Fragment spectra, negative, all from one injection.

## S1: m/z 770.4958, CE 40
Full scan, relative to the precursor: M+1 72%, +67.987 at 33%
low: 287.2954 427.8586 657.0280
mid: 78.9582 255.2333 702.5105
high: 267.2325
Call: Ion formula probably C41H73NO10P-. Confidence 0.59. Eluted at 657 s.
Peak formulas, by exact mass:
  287.2954: C18H39O2-
  267.2325: C17H31O2-
  78.9582: O3P-

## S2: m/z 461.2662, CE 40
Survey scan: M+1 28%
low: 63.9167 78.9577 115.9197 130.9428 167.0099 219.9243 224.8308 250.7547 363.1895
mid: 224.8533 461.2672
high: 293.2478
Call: Formula candidates: C23H42O7P- 0.32. Eluted at 658 s.

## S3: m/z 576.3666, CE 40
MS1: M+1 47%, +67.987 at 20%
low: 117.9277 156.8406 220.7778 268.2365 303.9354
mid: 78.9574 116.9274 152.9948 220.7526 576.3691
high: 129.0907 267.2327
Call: Tentatively the lipid PE 24:1 (C29H56NO8P, [M-H]-). Confidence 0.76. Eluted at 659 s.
Peak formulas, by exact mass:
  576.3691: precursor
  267.2327: C17H31O2-
  152.9948: C3H6O5P-
  129.0907: C7H13O2-

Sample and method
Species: Edwardsiella tarda
Acquired on: Agilent 6470A
Preparation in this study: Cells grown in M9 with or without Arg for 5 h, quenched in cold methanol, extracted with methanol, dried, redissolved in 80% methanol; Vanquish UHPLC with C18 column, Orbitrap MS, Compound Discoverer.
Treatment: control (no arginine)
Material: Bacterial cells
Strain: ATCC 15947
Medium: M9 minimal medium
Time: 5 h
Study: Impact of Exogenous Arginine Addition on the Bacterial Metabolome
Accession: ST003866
